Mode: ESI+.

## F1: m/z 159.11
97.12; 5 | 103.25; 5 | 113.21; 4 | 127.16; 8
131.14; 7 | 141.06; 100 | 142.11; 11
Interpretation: Best ion formula, uncertain: C7H15N2O2+. The call may need more than this one scan. It comes off at 423 s. Collision energy 35.

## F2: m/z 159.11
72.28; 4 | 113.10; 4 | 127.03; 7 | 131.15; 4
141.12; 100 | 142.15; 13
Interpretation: Best ion formula, uncertain: C7H15N2O2+. The call may need more than this one scan. It comes off at 420 s. Collision energy 35.

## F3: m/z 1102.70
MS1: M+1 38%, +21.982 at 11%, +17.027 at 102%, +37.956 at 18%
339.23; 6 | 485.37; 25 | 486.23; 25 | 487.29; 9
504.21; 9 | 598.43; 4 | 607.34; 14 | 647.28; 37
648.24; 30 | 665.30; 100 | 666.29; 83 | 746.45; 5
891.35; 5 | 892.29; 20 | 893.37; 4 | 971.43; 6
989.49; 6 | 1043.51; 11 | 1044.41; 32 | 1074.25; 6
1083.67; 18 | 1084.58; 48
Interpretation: Best ion formula, uncertain: C56H100N3O18+. The call may need more than this one scan. It comes off at 563 s. Collision energy 35.

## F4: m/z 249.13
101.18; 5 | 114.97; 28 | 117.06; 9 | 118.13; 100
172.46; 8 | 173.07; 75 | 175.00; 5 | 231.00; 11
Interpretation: Best ion formula, uncertain: C10H21N2O3S+. The call may need more than this one scan. The spectrum may be mixed. It comes off at 429 s. Collision energy 35.

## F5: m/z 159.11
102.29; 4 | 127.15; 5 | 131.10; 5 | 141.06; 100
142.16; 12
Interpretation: Best ion formula, uncertain: C7H15N2O2+. The call may need more than this one scan. It comes off at 436 s. Collision energy 35.

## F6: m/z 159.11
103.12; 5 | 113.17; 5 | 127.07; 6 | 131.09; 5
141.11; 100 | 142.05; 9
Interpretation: Best ion formula, uncertain: C7H15N2O2+. The call may need more than this one scan. It comes off at 427 s. Collision energy 35.

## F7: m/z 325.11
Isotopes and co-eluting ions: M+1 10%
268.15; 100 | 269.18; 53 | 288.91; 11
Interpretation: Best ion formula, uncertain: C12H21O10+. The call may need more than this one scan. It comes off at 393 s. Collision energy 35.

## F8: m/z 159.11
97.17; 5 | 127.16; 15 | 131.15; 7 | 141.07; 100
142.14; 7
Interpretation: Best ion formula, uncertain: C7H15N2O2+. The call may need more than this one scan. It comes off at 416 s. Collision energy 35.

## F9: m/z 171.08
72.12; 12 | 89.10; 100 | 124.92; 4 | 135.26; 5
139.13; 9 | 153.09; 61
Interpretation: Best ion formula, uncertain: C7H11N2O3+. The call may need more than this one scan. It comes off at 649 s. Collision energy 35.

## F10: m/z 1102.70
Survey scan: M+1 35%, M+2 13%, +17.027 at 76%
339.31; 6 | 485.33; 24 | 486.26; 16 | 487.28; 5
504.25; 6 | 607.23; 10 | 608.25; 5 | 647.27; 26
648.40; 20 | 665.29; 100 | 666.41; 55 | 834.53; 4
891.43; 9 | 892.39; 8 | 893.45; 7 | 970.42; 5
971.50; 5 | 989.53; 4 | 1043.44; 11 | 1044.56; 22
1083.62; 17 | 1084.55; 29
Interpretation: Best ion formula, uncertain: C56H100N3O18+. The call may need more than this one scan. It comes off at 495 s. Collision energy 35.

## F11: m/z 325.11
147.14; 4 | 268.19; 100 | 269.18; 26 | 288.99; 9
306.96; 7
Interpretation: Best ion formula, uncertain: C12H21O10+. The call may need more than this one scan. It comes off at 404 s. Collision energy 35.

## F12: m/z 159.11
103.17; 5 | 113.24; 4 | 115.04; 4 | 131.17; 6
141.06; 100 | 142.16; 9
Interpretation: Best ion formula, uncertain: C7H15N2O2+. The call may need more than this one scan. It comes off at 432 s. Collision energy 35.

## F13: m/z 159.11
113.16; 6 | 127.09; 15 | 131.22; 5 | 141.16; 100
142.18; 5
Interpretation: Best ion formula, uncertain: C7H15N2O2+. The call may need more than this one scan. It comes off at 414 s. Collision energy 35.

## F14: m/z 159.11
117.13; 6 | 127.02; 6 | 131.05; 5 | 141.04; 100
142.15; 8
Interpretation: Best ion formula, uncertain: C7H15N2O2+. The call may need more than this one scan. It comes off at 424 s. Collision energy 35.

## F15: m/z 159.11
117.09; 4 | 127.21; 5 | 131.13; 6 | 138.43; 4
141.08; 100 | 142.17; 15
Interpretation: Best ion formula, uncertain: C7H15N2O2+. The call may need more than this one scan. It comes off at 438 s. Collision energy 35.

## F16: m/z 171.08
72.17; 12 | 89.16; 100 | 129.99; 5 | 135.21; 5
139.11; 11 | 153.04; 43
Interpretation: Best ion formula, uncertain: C7H11N2O3+. The call may need more than this one scan. It comes off at 657 s. Collision energy 35.

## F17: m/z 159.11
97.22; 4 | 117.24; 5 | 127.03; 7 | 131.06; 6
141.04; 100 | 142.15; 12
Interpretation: Best ion formula, uncertain: C7H15N2O2+. The call may need more than this one scan. It comes off at 429 s. Collision energy 35.

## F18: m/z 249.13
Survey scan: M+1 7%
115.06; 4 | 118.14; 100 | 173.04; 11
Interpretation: Best ion formula, uncertain: C10H21N2O3S+. The call may need more than this one scan. It comes off at 421 s. Collision energy 35.

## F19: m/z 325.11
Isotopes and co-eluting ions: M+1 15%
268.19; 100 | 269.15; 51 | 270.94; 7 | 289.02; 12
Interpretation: Best ion formula, uncertain: C12H21O10+. The call may need more than this one scan. It comes off at 398 s. Collision energy 35.

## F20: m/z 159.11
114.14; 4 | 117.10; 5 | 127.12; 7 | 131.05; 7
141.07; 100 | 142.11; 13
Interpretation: Best ion formula, uncertain: C7H15N2O2+. The call may need more than this one scan. It comes off at 434 s. Collision energy 35.

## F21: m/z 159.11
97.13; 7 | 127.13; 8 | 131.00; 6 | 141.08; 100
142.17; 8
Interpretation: Best ion formula, uncertain: C7H15N2O2+. The call may need more than this one scan. It comes off at 421 s. Collision energy 35.
Possible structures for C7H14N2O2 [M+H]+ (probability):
  N,N-dimethylmorpholine-4-carboxamide, CN(C)C(=O)N1CCOCC1 42%
  not listed 58%

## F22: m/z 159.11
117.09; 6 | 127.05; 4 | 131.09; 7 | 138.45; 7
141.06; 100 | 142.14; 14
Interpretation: Best ion formula, uncertain: C7H15N2O2+. The call may need more than this one scan. It comes off at 441 s. Collision energy 35.

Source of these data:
Study organism: Brassica oleracea var. capitata
Instrument: LTQ-FT (Thermo Fisher Scientific)
This injection: tissue: leaf; cultivar: YR Seisyun; treatment: 0t compost; organism: Brassica oleracea var. capitata
Dataset: Effect of compost for cabbage metabolites
